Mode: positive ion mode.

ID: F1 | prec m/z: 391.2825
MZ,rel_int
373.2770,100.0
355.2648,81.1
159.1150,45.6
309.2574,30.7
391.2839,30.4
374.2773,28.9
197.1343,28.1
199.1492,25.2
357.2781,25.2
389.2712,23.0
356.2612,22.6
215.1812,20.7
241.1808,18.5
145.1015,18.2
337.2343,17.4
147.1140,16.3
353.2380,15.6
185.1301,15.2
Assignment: Best ion formula, uncertain: C24H39O4+. Elutes at 369 s.

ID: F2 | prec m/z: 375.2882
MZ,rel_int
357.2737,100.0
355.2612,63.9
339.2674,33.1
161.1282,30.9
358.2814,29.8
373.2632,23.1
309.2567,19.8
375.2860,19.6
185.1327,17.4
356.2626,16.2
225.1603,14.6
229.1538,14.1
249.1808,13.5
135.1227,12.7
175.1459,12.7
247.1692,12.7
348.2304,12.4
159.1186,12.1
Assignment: Best ion formula, uncertain: C24H39O3+. Class: Steroids and steroid derivatives. Confidence 0.87. Elutes at 370 s.
Chance of each structure for C24H38O3 [M+H]+: CC(CCC(=O)O)C1CCC2C3CCC4CCCCC4(C)C3CC(=O)C12C 0.07; CC(CCC(=O)O)C1CCC2C3C(=O)CC4CCCCC4(C)C3CCC12C 0.07; something else 0.86
Peak formulas, by exact mass: m/z 375.2860 C24H39O3+ (precursor); m/z 357.2737 C24H37O2+ (H2O lost); m/z 339.2674 C24H35O+ (2 H2O lost); m/z 309.2567 C23H33+ (CH6O3 lost); m/z 247.1692 C16H23O2+; m/z 185.1327 C14H17+; m/z 175.1459 C13H19+

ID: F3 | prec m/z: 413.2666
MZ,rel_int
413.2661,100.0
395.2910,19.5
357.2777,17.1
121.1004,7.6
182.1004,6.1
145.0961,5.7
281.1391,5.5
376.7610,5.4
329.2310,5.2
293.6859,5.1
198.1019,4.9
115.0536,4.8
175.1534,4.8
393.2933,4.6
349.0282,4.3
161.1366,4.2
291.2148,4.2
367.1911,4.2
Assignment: Best ion formula, uncertain: C24H38NaO4+. A better scan would help confirm this. Elutes at 370 s.

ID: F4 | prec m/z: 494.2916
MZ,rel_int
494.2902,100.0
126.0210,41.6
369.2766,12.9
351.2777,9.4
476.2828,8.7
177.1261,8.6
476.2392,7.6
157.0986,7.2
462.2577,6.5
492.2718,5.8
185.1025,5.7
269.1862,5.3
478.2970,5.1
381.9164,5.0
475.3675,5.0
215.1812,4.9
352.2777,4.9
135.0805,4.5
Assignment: Unknown. Elutes at 372 s.

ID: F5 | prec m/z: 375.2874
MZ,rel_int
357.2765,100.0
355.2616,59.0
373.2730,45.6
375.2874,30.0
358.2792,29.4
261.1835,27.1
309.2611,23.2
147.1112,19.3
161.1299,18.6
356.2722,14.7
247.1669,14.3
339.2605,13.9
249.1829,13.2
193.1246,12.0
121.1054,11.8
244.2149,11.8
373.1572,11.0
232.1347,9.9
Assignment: Best ion formula, uncertain: C24H39O3+. Elutes at 373 s.

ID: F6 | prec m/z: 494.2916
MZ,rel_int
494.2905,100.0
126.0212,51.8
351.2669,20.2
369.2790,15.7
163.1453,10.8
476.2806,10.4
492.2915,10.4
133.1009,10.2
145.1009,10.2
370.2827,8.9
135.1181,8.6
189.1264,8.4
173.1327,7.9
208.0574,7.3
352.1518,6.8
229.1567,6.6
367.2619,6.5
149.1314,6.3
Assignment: Best ion formula, uncertain: C27H44NO5S+. Confidence 0.57. Elutes at 373 s.
Peak formulas, by exact mass: m/z 494.2905 C27H44NO5S+ (precursor); m/z 476.2806 C27H42NO4S+ (H2O lost); m/z 229.1567 C16H21O+; m/z 208.0574 C10H10NO4+; m/z 189.1264 C13H17O+; m/z 173.1327 C13H17+; m/z 149.1314 C11H17+; m/z 145.1009 C11H13+; m/z 133.1009 C10H13+; m/z 126.0212 C2H8NO3S+

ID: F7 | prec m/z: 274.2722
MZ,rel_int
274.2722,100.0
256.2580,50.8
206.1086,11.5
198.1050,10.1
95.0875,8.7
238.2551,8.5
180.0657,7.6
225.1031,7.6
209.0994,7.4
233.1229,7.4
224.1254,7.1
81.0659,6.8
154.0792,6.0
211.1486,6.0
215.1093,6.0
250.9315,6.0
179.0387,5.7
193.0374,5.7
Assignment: Best ion formula, uncertain: C16H36NO2+. A better scan would help confirm this. Elutes at 374 s.

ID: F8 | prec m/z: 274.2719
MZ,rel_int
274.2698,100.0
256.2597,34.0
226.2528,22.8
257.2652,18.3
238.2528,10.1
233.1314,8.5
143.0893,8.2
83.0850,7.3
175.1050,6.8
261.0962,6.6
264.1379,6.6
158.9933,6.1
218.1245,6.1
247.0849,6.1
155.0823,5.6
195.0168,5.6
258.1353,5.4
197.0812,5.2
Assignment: Best ion formula, uncertain: C16H36NO2+. Elutes at 374 s.

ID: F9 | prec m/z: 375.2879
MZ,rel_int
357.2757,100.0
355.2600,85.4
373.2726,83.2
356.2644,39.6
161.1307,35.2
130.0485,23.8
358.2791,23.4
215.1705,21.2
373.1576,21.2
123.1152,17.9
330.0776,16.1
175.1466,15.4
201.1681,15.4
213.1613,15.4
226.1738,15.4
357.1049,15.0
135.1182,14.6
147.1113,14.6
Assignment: Best ion formula, uncertain: C24H39O3+. Elutes at 375 s.

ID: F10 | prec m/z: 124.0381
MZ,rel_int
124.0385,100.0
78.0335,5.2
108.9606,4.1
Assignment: Likely formula C6H5NO2 ([M+H]+, ion C6H6NO2+). A better scan would help confirm this. Confidence 0.83. Elutes at 375 s.
Chance of each structure for C6H5NO2 [M+H]+: Picolinic acid, O=C(O)c1ccccn1 0.39; something else 0.61
Peak formulas, by exact mass: m/z 124.0385 C6H6NO2+ (precursor); m/z 78.0335 C5H4N+ (CH2O2 lost)

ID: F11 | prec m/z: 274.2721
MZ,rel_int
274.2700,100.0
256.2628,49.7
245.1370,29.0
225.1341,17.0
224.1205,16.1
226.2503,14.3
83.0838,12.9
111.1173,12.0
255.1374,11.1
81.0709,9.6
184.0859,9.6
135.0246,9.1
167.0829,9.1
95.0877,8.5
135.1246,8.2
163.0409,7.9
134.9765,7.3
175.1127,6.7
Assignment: Best ion formula, uncertain: C16H36NO2+. Elutes at 375 s.

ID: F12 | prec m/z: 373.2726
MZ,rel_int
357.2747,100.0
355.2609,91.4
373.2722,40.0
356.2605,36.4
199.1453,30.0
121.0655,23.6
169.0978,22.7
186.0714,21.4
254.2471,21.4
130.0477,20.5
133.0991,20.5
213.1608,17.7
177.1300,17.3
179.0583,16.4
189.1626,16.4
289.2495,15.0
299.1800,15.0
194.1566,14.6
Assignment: Best ion formula, uncertain: C24H37O3+. Some main peaks are unassigned, so the spectrum may be mixed. Elutes at 380 s.

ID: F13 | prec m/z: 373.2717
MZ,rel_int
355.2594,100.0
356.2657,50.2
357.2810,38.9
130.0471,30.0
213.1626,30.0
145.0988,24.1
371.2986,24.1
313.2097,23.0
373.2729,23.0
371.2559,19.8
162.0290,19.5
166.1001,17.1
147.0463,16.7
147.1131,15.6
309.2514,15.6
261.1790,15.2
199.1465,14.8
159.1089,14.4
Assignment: Best ion formula, uncertain: C24H37O3+. Elutes at 381 s.

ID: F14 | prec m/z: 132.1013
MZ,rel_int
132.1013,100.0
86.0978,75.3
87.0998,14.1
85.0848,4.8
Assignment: Ion formula C6H14NO2+; adduct and structure open. Elutes at 384 s.

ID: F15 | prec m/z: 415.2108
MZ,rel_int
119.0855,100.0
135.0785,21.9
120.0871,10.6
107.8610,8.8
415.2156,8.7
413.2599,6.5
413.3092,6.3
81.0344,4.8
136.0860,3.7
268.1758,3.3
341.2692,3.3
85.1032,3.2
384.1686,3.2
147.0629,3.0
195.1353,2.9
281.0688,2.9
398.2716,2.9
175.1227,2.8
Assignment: Best ion formula, uncertain: C24H31O6+. Confidence 0.61. Elutes at 384 s.
Chance of each structure for C24H30O6 [M+H]+: Austinoneol, C=C1C2(C)CC3=C(C)C4(C=CC(=O)OC4(C)C)CCC3(C)C1(C(=O)OC)C(=O)C2O 0.14; something else 0.86
Peak formulas, by exact mass: m/z 135.0785 C9H11O+; m/z 119.0855 C9H11+; m/z 81.0344 C5H5O+

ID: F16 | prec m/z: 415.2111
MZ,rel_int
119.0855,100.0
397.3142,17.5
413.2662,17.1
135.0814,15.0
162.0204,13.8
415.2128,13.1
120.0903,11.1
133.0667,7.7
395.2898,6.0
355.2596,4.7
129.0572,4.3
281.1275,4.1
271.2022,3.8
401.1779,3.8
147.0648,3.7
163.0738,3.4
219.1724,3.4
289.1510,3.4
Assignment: Likely formula C24H30O6 ([M+H]+, ion C24H31O6+). Confidence 0.83. Elutes at 385 s.
Peak formulas, by exact mass: m/z 415.2128 C24H31O6+ (precursor); m/z 135.0814 C9H11O+; m/z 119.0855 C9H11+

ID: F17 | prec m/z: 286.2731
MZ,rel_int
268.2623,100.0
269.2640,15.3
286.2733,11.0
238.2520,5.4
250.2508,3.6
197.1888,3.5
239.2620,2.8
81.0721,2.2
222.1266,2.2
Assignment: Likely formula C17H35NO2 ([M+H]+, ion C17H36NO2+). A better scan would help confirm this. Confidence 0.85. Elutes at 387 s.
Peak formulas, by exact mass: m/z 286.2733 C17H36NO2+ (precursor); m/z 268.2623 C17H34NO+ (H2O lost); m/z 238.2520 C16H32N+ (CH4O2 lost)

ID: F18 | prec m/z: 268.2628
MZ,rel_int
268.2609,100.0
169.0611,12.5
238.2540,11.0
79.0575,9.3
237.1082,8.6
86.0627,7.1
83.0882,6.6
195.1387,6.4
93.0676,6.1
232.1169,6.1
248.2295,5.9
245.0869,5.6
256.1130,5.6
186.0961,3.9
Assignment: Best ion formula, uncertain: C17H34NO+. A better scan would help confirm this. Elutes at 387 s.

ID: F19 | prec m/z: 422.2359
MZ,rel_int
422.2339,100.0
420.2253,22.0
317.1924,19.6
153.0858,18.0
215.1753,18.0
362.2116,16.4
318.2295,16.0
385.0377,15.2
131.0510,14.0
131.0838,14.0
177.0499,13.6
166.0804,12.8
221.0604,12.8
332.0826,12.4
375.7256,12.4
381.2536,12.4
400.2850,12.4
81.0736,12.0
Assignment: Best ion formula, uncertain: C23H36NO4S+. A better scan would help confirm this. Elutes at 387 s.

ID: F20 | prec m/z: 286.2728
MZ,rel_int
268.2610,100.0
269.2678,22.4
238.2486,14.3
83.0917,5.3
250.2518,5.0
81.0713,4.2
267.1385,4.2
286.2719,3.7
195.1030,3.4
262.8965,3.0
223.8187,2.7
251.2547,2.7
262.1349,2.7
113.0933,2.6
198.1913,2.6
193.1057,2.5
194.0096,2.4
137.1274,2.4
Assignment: Likely formula C17H35NO2 ([M+H]+, ion C17H36NO2+). A better scan would help confirm this. Confidence 0.75. Elutes at 389 s.
Peak formulas, by exact mass: m/z 286.2719 C17H36NO2+ (precursor); m/z 268.2610 C17H34NO+ (H2O lost); m/z 250.2518 C17H32N+ (2 H2O lost)

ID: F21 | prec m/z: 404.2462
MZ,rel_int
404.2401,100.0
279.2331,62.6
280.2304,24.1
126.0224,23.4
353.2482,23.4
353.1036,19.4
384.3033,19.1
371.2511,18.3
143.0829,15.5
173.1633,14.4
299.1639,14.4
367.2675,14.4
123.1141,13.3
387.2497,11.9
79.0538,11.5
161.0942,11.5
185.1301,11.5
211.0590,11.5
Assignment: Best ion formula, uncertain: C20H38NO5S+. A better scan would help confirm this. Elutes at 391 s.

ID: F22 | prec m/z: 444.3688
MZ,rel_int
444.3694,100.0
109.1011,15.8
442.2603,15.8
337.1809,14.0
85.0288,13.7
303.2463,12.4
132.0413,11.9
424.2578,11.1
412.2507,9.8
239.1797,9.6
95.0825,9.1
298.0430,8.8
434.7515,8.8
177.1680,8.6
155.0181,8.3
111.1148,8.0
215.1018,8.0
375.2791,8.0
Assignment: Best ion formula, uncertain: C25H50NO5+. A better scan would help confirm this. Elutes at 392 s.

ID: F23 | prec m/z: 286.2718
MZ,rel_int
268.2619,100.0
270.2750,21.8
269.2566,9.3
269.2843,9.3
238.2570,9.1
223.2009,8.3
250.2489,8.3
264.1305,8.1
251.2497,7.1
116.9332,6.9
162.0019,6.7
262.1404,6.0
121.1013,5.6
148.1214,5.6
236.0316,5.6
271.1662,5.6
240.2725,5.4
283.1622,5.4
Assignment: Best ion formula, uncertain: C17H36NO2+. Confidence 0.65. Elutes at 392 s.
Peak formulas, by exact mass: m/z 268.2619 C17H34NO+ (H2O lost); m/z 250.2489 C17H32N+ (2 H2O lost); m/z 121.1013 C9H13+

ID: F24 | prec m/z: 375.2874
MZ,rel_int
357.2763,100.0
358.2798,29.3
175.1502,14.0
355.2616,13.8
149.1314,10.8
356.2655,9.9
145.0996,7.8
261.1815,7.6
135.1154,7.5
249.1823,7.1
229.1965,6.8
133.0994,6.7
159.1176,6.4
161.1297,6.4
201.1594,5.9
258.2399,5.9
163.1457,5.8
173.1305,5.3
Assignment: Best ion formula, uncertain: C24H39O3+. Class: Steroids and steroid derivatives. Confidence 0.86. Elutes at 394 s.
Peak formulas, by exact mass: m/z 357.2763 C24H37O2+ (H2O lost); m/z 261.1815 C17H25O2+; m/z 249.1823 C16H25O2+; m/z 173.1305 C13H17+; m/z 163.1457 C12H19+; m/z 159.1176 C12H15+; m/z 149.1314 C11H17+; m/z 145.0996 C11H13+; m/z 135.1154 C10H15+; m/z 133.0994 C10H13+

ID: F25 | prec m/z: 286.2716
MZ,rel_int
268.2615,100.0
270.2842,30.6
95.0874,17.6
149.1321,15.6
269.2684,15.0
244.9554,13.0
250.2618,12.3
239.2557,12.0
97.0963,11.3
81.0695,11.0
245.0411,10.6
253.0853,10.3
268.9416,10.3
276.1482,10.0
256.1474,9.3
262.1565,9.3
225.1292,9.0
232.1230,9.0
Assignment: Likely formula C17H35NO2 ([M+H]+, ion C17H36NO2+). A better scan would help confirm this. Confidence 0.77. Elutes at 394 s.
Peak formulas, by exact mass: m/z 268.2615 C17H34NO+ (H2O lost); m/z 149.1321 C11H17+; m/z 81.0695 C6H9+

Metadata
Source: Mus musculus
Mass spectrometer: maXis
Preparation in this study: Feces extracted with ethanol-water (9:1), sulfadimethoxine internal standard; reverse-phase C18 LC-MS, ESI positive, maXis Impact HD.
Sample metadata: material: feces; antibiotics: none; treatment: high-fat diet; health: FVB, NASH driven HCC; strain: FVB; extract: ethanol-water (9:1); method: reverse phase C18, ESI positive, maXis Impact HD; time: 5 months
Dataset: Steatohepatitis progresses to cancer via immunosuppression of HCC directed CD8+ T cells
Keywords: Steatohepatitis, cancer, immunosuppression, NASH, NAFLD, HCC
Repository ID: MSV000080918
